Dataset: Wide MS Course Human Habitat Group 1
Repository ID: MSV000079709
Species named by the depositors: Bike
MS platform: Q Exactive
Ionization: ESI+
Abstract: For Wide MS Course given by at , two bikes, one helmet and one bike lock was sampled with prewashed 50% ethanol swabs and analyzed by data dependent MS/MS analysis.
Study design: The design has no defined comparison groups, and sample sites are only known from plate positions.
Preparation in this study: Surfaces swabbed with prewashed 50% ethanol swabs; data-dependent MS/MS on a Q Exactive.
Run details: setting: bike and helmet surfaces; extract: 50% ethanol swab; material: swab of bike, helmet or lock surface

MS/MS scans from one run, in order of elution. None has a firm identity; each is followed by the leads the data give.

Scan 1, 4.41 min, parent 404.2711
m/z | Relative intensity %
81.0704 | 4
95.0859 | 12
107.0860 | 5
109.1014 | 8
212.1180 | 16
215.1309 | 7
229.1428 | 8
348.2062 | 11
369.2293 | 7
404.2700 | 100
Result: Fragments with one fitting formula: 109.1014 C8H13+, 107.0860 C8H11+, 95.0859 C7H11+, 81.0704 C6H9+.

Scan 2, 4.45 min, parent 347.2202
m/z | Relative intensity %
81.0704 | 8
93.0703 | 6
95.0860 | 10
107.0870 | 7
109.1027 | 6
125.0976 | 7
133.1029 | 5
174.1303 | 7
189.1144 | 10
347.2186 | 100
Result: Fragments with one fitting formula: 95.0860 C7H11+, 93.0703 C7H9+, 81.0704 C6H9+.

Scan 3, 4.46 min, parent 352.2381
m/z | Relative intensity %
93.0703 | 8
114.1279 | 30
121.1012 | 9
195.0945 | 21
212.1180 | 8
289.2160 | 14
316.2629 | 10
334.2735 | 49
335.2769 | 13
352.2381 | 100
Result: Losses from the precursor: HCl to 316.2629. Fragments with one fitting formula: 114.1279 C7H16N+, 93.0703 C7H9+.

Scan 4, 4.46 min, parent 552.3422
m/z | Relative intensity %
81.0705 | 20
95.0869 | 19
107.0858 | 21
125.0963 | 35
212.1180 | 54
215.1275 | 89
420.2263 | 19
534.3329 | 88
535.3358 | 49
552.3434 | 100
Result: Losses from the precursor: H2O to 534.3329. Fragments with one fitting formula: 125.0963 C8H13O+, 107.0858 C8H11+, 81.0705 C6H9+.

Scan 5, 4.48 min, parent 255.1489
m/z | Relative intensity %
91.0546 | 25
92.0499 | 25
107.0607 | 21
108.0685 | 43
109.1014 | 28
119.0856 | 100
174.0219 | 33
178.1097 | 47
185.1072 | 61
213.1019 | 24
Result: Losses from the precursor: C3H6 to 213.1019. Formula candidates: C16H19N2O+ (82% of fragment height). Top candidate: [M+H]+ of C16H18N2O. If C16H19N2O+: assigned ions: 213.1019 C13H13N2O+, 185.1072 C12H13N2+, 119.0856 C9H11+, 109.1014 C8H13+, 107.0607 C6H7N2+, 92.0499 C6H6N+, 91.0546 C7H7+.

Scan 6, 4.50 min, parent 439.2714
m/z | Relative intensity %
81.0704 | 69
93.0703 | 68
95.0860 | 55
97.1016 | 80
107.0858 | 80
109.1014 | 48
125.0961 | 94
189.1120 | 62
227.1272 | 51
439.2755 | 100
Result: Formula candidates: C21H43O7S+ (100% of fragment height). Top candidate: [M+H]+ of C21H42O7S. If C21H43O7S+: fragments: 227.1272 C12H19O4+, 189.1120 C9H17O4+, 125.0961 C8H13O+, 109.1014 C8H13+, 107.0858 C8H11+, 97.1016 C7H13+, 95.0860 C7H11+, 93.0703 C7H9+, 81.0704 C6H9+.

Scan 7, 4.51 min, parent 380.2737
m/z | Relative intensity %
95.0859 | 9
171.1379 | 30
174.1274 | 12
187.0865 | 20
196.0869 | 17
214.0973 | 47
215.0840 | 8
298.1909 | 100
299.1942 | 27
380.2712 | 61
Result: Fragments with one fitting formula: 174.1274 C12H16N+, 95.0859 C7H11+.

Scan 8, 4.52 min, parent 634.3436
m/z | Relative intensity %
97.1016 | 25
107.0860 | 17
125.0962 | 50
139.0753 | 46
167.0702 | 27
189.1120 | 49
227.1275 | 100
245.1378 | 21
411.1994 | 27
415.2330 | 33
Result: Tentative composition C30H52NO13+.
Peaks:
  415.2330: C21H35O8+
  245.1378: C12H21O5+
  227.1275: C12H19O4+
  189.1120: C9H17O4+
  167.0702: C9H11O3+
  139.0753: C8H11O2+
  125.0962: C8H13O+
  107.0860: C8H11+
  97.1016: C7H13+

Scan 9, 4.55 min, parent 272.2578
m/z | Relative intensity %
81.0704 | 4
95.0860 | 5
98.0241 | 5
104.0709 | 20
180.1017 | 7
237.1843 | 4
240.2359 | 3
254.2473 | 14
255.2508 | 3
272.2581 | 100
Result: The ion is C16H34NO2+.

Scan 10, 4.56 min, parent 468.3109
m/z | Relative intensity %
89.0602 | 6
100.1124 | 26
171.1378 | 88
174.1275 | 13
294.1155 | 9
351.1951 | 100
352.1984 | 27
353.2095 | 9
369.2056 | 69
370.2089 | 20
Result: Tentative composition C29H42NO4+.
Peaks:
  369.2056: C23H29O4+ (C6H13N lost)
  351.1951: C23H27O3+ (C6H15NO lost)
  174.1275: C12H16N+
  171.1378: C10H19O2+
  100.1124: C6H14N+

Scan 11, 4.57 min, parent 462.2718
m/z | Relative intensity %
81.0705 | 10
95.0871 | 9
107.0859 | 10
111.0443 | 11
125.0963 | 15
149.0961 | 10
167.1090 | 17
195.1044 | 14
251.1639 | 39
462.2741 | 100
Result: Fragments with one fitting formula: 149.0961 C10H13O+, 125.0963 C8H13O+, 111.0443 C6H7O2+, 107.0859 C8H11+, 81.0705 C6H9+.

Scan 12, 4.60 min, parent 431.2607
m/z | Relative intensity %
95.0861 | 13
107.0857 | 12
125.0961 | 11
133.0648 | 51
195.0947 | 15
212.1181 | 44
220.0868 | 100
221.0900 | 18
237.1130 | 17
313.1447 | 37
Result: Fragments with one fitting formula: 125.0961 C8H13O+, 107.0857 C8H11+, 95.0861 C7H11+.

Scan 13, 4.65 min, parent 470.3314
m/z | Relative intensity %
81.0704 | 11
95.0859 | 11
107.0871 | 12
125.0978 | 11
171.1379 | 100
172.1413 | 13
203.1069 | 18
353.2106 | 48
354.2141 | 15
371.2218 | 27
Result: Fragments with one fitting formula: 171.1379 C10H19O2+, 95.0859 C7H11+, 81.0704 C6H9+.

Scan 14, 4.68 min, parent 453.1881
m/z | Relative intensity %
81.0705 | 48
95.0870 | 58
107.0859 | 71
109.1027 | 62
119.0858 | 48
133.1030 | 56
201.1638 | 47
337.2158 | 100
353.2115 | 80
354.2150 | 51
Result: Fragments with one fitting formula: 119.0858 C9H11+, 107.0859 C8H11+, 81.0705 C6H9+. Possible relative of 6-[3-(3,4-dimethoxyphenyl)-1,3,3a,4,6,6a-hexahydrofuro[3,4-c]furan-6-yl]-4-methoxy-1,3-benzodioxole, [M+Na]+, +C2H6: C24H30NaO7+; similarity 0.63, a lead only.

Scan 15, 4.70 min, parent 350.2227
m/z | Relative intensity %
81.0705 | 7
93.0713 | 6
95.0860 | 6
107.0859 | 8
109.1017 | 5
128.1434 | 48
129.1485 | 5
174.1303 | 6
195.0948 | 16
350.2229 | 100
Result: Fragments with one fitting formula: 128.1434 C8H18N+, 109.1017 C8H13+, 107.0859 C8H11+, 95.0860 C7H11+, 81.0705 C6H9+.
